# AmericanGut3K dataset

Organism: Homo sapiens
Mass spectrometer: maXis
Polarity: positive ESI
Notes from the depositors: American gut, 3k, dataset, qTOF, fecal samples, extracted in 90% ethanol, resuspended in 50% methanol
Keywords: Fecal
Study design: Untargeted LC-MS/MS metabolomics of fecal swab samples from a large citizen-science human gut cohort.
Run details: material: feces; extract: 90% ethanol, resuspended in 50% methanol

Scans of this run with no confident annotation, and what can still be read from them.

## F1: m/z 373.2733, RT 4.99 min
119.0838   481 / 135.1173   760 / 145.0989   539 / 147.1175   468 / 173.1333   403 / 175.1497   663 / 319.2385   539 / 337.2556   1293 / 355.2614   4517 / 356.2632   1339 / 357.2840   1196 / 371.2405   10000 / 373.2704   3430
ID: Likely formula C24H36O3 ([M+H]+, ion C24H37O3+). Some main peaks are unassigned, so the spectrum may be mixed.

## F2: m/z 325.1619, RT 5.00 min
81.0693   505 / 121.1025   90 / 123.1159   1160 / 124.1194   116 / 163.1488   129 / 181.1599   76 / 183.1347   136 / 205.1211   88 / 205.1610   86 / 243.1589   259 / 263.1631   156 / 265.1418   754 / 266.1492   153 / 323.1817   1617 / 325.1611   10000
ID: Likely formula C15H26O6 ([M+Na]+, ion C15H26NaO6+). Confidence 0.97.
Assigned peaks: 325.1611 precursor | 265.1418 C15H21O4+ loss of H5NaO2 | 243.1589 C13H23O4+ loss of C2H3NaO2 | 205.1211 C13H17O2+ loss of C2H9NaO4 | 183.1347 C9H20NaO2+ loss of C6H6O4 | 123.1159 C9H15+ | 81.0693 C6H9+
Chance of each structure for C15H26O6 [M+Na]+: 2,2-bis(acetyloxymethyl)heptyl acetate, CCCCCC(COC(C)=O)(COC(C)=O)COC(C)=O: 8% | (3,6-diacetyloxy-2,4-dimethylheptyl) acetate, CC(=O)OCC(C)C(OC(C)=O)C(C)CC(C)OC(C)=O: 8% | other: 84%

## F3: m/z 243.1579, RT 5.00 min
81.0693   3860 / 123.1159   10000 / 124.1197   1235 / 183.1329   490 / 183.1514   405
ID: Likely formula C13H22O4 ([M+H]+, ion C13H23O4+). This scan alone may not settle the call. Confidence 0.88.
Assigned peaks: 123.1159 C9H15+ loss of C4H8O4 | 81.0693 C6H9+ loss of C7H14O4

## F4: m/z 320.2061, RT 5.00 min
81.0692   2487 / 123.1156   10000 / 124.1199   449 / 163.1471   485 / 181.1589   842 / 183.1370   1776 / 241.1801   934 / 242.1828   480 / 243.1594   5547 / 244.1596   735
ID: Likely formula C15H26O6 ([M+NH4]+, ion C15H30NO6+). This scan alone may not settle the call. Confidence 0.86.
Assigned peaks: 183.1370 C11H19O2+ loss of C4H11NO4 | 163.1471 C12H19+ loss of C3H11NO6 | 123.1156 C9H15+ loss of C6H15NO6 | 81.0692 C6H9+

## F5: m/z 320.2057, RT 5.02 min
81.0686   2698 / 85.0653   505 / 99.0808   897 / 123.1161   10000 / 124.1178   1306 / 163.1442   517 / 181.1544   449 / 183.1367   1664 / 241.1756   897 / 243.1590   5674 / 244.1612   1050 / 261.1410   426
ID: Likely formula C15H26O6 ([M+NH4]+, ion C15H30NO6+). This scan alone may not settle the call. Confidence 0.85.
Assigned peaks: 183.1367 C11H19O2+ loss of C4H11NO4 | 123.1161 C9H15+ loss of C6H15NO6 | 81.0686 C6H9+

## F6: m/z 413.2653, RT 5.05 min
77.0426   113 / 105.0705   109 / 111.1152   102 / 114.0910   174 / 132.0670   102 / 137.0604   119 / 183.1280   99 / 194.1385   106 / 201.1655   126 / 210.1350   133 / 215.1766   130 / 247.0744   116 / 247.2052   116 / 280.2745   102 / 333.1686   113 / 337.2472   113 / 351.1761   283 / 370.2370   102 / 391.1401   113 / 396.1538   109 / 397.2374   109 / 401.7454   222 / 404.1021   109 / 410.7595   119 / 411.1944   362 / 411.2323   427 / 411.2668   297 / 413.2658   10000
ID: Best ion formula, uncertain: C24H38NaO4+. This scan alone may not settle the call.

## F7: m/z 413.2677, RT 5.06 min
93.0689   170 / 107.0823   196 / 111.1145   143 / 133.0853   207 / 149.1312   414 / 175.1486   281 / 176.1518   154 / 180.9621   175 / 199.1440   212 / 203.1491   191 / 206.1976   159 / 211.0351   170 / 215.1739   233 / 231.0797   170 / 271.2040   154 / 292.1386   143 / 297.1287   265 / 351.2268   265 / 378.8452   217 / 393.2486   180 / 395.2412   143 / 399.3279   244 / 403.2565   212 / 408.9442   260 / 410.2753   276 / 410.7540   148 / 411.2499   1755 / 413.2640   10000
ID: Best ion formula, uncertain: C24H38NaO4+. This scan alone may not settle the call.

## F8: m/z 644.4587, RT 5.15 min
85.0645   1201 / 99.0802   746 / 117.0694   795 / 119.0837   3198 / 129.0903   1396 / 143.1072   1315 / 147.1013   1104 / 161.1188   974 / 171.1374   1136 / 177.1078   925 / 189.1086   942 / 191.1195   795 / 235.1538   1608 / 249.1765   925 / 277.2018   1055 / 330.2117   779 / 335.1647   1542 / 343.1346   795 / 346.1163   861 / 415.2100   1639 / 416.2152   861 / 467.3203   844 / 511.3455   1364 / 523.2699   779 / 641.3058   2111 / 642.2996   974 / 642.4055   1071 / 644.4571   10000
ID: Fragments with one fitting formula: 171.1374 C10H19O2+, 147.1013 C7H15O3+, 117.0694 C9H9+, 99.0802 C6H11O+, 85.0645 C5H9O+.

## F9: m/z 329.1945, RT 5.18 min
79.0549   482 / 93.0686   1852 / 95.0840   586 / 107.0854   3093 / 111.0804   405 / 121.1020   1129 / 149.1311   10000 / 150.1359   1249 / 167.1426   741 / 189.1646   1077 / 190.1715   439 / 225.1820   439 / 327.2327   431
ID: Likely formula C17H28O6 ([M+H]+, ion C17H29O6+). Likely class: Carboxylic acids and derivatives. Confidence 0.87.
Assigned peaks: 225.1820 C14H25O2+ loss of C3H4O4 | 167.1426 C11H19O+ loss of C6H10O5 | 149.1311 C11H17+ loss of C6H12O6 | 111.0804 C7H11O+ | 107.0854 C8H11+ | 95.0840 C7H11+ | 93.0686 C7H9+

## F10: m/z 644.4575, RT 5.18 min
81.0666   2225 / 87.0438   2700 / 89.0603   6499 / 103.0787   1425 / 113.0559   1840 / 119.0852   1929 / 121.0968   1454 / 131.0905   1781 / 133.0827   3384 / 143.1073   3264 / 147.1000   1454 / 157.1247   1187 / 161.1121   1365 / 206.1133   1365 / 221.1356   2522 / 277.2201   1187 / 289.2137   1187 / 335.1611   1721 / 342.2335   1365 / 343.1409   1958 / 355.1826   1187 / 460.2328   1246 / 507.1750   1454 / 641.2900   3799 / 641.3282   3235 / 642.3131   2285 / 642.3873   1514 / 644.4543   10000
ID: Fragments with one fitting formula: 119.0852 C9H11+, 87.0438 C4H7O2+.

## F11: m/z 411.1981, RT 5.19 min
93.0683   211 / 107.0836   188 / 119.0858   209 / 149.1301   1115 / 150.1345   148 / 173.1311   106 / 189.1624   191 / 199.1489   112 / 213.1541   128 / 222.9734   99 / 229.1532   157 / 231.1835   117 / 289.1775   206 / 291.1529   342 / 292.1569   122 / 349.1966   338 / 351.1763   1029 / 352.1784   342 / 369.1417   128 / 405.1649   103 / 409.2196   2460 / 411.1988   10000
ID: Best ion formula, uncertain: C19H32NaO8+. This scan alone may not settle the call.

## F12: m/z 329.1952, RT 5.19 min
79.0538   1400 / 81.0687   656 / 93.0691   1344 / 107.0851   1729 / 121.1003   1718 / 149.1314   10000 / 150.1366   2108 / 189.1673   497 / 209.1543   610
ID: Likely formula C17H28O6 ([M+H]+, ion C17H29O6+). Likely class: Carboxylic acids and derivatives. Confidence 0.87.
Assigned peaks: 149.1314 C11H17+ loss of C6H12O6 | 121.1003 C9H13+ | 107.0851 C8H11+ | 93.0691 C7H9+ | 81.0687 C6H9+ | 79.0538 C6H7+

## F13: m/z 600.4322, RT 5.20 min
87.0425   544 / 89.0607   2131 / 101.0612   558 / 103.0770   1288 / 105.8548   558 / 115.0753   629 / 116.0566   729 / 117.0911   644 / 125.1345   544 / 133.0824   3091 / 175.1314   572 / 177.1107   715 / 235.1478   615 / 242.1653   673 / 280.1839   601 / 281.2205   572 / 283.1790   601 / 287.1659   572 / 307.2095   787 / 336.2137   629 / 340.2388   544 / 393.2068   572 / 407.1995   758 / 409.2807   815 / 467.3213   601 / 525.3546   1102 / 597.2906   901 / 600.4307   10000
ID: Fragments with one fitting formula: 117.0911 C6H13O2+, 115.0753 C6H11O2+, 87.0425 C4H7O2+.

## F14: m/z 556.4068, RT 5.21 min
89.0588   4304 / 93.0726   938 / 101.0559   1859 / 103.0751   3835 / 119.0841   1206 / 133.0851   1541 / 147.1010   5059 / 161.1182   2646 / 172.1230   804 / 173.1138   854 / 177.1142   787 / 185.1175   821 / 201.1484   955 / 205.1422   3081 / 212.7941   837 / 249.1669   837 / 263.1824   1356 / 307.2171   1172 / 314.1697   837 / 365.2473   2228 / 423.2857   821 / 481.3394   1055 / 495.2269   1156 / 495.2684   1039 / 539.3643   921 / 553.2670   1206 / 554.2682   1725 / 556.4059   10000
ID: Fragments with one fitting formula: 147.1010 C7H15O3+, 119.0841 C9H11+, 103.0751 C5H11O2+, 89.0588 C4H9O2+.

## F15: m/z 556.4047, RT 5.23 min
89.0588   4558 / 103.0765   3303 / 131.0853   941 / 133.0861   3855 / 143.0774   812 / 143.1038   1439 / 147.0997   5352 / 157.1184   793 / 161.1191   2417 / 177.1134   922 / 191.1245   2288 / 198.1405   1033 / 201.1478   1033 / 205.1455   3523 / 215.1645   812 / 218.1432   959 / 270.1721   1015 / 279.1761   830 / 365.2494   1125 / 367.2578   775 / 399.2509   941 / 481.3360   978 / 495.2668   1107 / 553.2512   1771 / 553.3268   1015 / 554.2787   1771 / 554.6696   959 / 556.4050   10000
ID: Fragments with one fitting formula: 131.0853 C10H11+, 89.0588 C4H9O2+.

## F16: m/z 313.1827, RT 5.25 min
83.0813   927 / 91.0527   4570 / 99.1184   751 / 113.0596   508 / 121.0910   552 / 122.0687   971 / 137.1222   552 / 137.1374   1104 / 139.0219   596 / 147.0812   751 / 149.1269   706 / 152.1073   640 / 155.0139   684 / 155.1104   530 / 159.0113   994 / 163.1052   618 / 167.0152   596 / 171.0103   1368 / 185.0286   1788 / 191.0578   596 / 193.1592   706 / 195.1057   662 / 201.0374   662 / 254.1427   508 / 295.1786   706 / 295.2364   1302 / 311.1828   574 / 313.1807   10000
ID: Best ion formula, uncertain: C17H29O3S+. This scan alone may not settle the call.

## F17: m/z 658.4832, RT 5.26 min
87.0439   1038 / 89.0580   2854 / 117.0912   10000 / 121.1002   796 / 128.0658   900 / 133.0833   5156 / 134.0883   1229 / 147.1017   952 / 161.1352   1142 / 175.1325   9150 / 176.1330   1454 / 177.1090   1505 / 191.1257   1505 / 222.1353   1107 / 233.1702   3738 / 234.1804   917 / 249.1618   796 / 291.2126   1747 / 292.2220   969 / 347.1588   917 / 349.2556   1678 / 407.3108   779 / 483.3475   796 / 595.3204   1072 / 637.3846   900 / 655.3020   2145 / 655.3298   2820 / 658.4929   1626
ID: Fragments with one fitting formula: 121.1002 C9H13+, 117.0912 C6H13O2+, 87.0439 C4H7O2+.

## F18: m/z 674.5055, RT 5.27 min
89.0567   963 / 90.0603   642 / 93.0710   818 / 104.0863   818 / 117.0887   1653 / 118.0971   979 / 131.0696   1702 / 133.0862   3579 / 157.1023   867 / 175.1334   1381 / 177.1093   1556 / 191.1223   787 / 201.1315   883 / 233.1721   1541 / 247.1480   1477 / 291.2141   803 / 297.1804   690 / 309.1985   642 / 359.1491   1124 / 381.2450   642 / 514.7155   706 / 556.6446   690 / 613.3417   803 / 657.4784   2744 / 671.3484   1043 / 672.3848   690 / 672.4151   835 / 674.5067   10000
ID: Fragments with one fitting formula: 131.0696 C6H11O3+, 118.0971 C4H12N3O+.

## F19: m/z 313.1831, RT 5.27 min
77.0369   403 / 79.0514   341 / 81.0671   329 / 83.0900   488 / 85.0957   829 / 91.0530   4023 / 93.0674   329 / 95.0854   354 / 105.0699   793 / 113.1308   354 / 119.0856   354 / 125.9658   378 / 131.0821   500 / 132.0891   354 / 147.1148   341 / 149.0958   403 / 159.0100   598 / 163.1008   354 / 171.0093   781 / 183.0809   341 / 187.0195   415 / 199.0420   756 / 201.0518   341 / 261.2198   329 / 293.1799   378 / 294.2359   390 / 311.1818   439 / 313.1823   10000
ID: Best ion formula, uncertain: C17H29O3S+. Confidence 0.59.
Assigned peaks: 313.1823 precursor | 199.0420 C9H11O3S+ loss of C8H18 | 171.0093 C7H7O3S+ loss of C10H22 | 159.0100 C6H7O3S+ loss of C11H22 | 149.0958 C10H13O+ loss of C7H16O2S | 119.0856 C9H11+ loss of C8H18O3S | 113.1308 C8H17+ | 105.0699 C8H9+ | 95.0854 C7H11+ | 91.0530 C7H7+
Chance of each structure for C17H28O3S [M+H]+: 4-undecylbenzenesulfonic acid, CCCCCCCCCCCc1ccc(S(=O)(=O)O)cc1: 10% | C11-LAS, CCCCCCC(CCCC)c1ccc(S(=O)(=O)O)cc1: 4% | other: 86%
